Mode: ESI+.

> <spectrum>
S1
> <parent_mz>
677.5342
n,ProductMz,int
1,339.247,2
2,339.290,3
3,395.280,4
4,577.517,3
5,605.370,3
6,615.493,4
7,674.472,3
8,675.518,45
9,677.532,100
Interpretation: Likely inorganic or metal-containing ion. Eluted at 10.7 min.

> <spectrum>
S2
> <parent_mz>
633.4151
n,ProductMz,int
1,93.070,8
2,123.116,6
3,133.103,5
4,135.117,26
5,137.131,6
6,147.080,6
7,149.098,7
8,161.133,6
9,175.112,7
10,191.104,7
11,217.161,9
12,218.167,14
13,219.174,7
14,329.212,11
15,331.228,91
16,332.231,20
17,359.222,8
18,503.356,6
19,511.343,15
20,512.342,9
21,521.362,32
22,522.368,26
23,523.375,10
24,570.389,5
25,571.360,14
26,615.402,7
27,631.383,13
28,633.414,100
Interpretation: Low-mass fragments fit 161.133 C12H17+, 93.070 C7H9+. No formula scored well. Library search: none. Eluted at 8.5 min.

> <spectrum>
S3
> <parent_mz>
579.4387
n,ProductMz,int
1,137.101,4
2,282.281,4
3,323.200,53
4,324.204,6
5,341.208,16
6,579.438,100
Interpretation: Ion formula probably C36H60NaO4+. Eluted at 11.4 min.
Peaks: m/z 323.200 C20H28NaO2+; m/z 579.438 precursor

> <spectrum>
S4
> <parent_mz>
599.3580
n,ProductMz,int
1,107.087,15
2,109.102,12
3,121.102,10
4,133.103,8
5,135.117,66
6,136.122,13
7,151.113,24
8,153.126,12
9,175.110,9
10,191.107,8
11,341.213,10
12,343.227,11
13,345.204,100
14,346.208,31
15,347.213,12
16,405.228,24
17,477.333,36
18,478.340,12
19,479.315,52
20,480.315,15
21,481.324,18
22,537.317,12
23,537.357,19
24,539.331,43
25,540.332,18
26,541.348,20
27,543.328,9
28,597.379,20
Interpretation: Ion C33H52NaO8+, likely [M+Na]+ of C33H52O8; structure open. Eluted at 8.4 min.
Peaks: m/z 107.087 C8H11+; m/z 109.102 C8H13+; m/z 175.110 C10H16NaO+; m/z 191.107 C12H15O2+; m/z 341.213 C22H29O3+; m/z 345.204 C19H30NaO4+; m/z 405.228 C23H33O6+; m/z 537.357 C32H50NaO5+

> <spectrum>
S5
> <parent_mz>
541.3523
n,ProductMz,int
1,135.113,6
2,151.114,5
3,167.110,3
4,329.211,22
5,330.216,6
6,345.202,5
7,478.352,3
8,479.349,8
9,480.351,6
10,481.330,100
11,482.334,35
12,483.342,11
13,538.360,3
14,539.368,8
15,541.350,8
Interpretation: Precursor loses C2H4O2 to 481.330. No formula scored well. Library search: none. Eluted at 9.0 min.

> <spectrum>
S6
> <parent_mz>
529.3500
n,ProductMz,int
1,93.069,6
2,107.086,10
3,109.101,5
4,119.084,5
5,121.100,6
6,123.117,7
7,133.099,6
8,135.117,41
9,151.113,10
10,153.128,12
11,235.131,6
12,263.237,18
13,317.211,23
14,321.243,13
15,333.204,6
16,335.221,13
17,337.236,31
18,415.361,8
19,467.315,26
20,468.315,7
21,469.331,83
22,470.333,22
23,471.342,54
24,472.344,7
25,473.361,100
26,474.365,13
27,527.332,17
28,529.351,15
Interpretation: Ion formula probably C30H50NaO6+. Eluted at 8.6 min.
Peaks: m/z 107.086 C8H11+; m/z 109.101 C8H13+; m/z 235.131 C12H20NaO3+; m/z 263.237 C18H31O+; m/z 321.243 C20H33O3+; m/z 333.204 C18H30NaO4+; m/z 337.236 C18H34NaO4+; m/z 469.331 C28H46NaO4+; m/z 473.361 C28H50NaO4+; m/z 529.351 precursor

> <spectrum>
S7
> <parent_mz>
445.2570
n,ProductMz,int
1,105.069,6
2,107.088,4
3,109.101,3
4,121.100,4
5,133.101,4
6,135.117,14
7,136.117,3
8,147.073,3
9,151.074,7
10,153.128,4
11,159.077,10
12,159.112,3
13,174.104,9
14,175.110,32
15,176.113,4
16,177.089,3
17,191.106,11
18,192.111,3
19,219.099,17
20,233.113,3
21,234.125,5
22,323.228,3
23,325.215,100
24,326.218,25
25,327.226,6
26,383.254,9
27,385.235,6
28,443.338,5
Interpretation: Ion C24H38NaO6+, likely [M+Na]+ of C24H38O6; structure open. Eluted at 8.5 min.
Peaks: m/z 151.074 C7H12NaO2+; m/z 175.110 C10H16NaO+; m/z 191.106 C10H16NaO2+; m/z 219.099 C11H16NaO3+; m/z 325.215 C20H30NaO2+; m/z 385.235 C22H34NaO4+

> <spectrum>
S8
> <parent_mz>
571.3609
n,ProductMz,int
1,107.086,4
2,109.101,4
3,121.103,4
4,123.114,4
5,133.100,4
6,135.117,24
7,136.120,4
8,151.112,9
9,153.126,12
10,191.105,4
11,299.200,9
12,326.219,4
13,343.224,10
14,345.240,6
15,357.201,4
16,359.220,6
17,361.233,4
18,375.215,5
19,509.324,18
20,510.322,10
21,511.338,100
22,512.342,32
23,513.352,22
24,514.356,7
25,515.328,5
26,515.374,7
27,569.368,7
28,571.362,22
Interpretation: Ion C32H52NaO7+, likely [M+Na]+ of C32H52O7; structure open. Eluted at 8.6 min.

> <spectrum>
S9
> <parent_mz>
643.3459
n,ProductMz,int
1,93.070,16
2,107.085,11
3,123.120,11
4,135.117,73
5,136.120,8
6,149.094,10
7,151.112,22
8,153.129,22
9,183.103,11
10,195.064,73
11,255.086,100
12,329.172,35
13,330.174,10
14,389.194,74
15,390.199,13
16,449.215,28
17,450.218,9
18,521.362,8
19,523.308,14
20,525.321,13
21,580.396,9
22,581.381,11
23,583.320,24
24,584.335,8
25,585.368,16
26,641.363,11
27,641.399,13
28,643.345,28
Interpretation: Ion formula probably C34H52NaO10+. Eluted at 8.5 min.
Peaks: m/z 93.070 C7H9+; m/z 107.085 C8H11+; m/z 149.094 C8H14NaO+; m/z 183.103 C10H15O3+; m/z 195.064 C8H12NaO4+; m/z 255.086 C10H16NaO6+; m/z 329.172 C18H26NaO4+; m/z 389.194 C20H30NaO6+; m/z 449.215 C22H34NaO8+; m/z 521.362 C32H50NaO4+; m/z 523.308 C32H43O6+; m/z 643.345 precursor

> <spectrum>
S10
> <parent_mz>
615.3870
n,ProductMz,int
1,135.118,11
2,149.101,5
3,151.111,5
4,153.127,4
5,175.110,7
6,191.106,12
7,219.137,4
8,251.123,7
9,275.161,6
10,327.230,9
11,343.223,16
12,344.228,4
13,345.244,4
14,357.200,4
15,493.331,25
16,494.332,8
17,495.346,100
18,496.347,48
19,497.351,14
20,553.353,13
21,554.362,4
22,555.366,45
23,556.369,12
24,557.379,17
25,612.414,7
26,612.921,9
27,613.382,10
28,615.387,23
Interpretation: Ion C34H56NaO8+, likely [M+Na]+ of C34H56O8; structure open. Eluted at 8.9 min.
Peaks: m/z 175.110 C10H16NaO+; m/z 191.106 C12H15O2+; m/z 219.137 C12H20NaO2+; m/z 327.230 C20H32NaO2+; m/z 345.244 C22H33O3+; m/z 495.346 C30H48NaO4+; m/z 555.366 C32H52NaO6+

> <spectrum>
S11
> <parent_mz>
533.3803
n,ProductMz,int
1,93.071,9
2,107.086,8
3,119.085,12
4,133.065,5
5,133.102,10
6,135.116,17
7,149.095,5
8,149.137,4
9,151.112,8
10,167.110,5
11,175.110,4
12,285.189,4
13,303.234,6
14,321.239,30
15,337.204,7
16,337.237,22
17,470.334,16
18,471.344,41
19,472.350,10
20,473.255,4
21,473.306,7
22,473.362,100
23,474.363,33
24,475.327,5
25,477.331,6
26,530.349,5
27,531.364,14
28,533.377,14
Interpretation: Low-mass fragments fit 119.085 C9H11+, 107.086 C8H11+. No formula scored well. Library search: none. Eluted at 8.7 min.

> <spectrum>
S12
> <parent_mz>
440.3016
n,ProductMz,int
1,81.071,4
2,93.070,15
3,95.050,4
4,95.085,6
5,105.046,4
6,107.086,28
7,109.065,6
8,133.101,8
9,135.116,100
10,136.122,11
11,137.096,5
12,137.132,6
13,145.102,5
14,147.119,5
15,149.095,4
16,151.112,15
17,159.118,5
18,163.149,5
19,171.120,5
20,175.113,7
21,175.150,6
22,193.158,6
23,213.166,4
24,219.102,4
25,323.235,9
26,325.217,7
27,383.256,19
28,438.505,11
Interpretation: Ion C24H42NO6+, likely [M+NH4]+ of C24H38O6; structure open. This ion alone may not settle the call. Eluted at 8.4 min.
Peaks: m/z 81.071 C6H9+; m/z 93.070 C7H9+; m/z 95.050 C6H7O+; m/z 95.085 C7H11+; m/z 107.086 C8H11+; m/z 109.065 C7H9O+; m/z 137.096 C9H13O+; m/z 145.102 C11H13+; m/z 159.118 C12H15+; m/z 163.149 C12H19+; m/z 175.113 C12H15O+; m/z 325.217 C22H29O2+

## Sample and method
Source given for the study: food metagenome
Instrument: maXis
Extract: ethanol-water (19:1)
Food category: food_source_plant
Method: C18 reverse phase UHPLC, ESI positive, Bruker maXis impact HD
Setting: solid material, frozen
Material: Cardamom_dried
Project: GFOP - Food - Beverage - Data set 1
